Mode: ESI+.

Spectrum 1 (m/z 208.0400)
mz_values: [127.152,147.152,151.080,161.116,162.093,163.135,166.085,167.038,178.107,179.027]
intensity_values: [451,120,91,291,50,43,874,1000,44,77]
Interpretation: Reads as inorganic or metal-containing ion. This scan alone may not settle the call. RT = 20.4 min

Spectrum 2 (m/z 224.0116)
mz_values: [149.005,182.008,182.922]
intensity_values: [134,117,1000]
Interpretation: Reads as inorganic or metal-containing ion. This scan alone may not settle the call. RT = 20.4 min

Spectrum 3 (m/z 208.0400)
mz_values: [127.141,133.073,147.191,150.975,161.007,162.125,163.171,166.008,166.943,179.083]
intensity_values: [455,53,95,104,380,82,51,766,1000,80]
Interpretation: Reads as inorganic or metal-containing ion. This scan alone may not settle the call. RT = 20.4 min

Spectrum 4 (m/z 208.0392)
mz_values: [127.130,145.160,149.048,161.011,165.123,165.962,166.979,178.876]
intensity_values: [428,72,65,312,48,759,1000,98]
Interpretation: Reads as inorganic or metal-containing ion. This scan alone may not settle the call. RT = 20.5 min

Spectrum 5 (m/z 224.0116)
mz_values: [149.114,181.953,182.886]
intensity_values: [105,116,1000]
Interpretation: Reads as inorganic or metal-containing ion. RT = 20.5 min

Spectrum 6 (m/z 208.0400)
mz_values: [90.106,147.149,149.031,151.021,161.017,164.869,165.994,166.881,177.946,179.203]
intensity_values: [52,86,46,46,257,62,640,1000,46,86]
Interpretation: Reads as inorganic or metal-containing ion. This scan alone may not settle the call. RT = 20.5 min

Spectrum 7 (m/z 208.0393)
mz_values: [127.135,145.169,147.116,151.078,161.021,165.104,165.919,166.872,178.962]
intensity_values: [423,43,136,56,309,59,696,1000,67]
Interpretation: Reads as inorganic or metal-containing ion. This scan alone may not settle the call. RT = 20.5 min

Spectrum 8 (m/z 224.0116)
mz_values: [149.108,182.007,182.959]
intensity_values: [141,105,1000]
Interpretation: Reads as inorganic or metal-containing ion. This scan alone may not settle the call. RT = 20.5 min

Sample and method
Organism or sample type: Thalassiosira pseudonana
Mass spectrometer: Thermo Scientific LTQ FT Ultra
Study design: The study characterizes dissolved organic matter produced by the diatom Thalassiosira pseudonana using untargeted metabolomics. It profiles both intracellular (endo) and extracellular (exo) metabolites.
Extract: 90:10 water:acetonitrile
Method: reverse phase LC, LTQ FT Ultra, ESI positive
Title: MetaboLights MTBLS144 - GNPS Dissolved organic matter produced by Thalassiosira pseudonana
Repository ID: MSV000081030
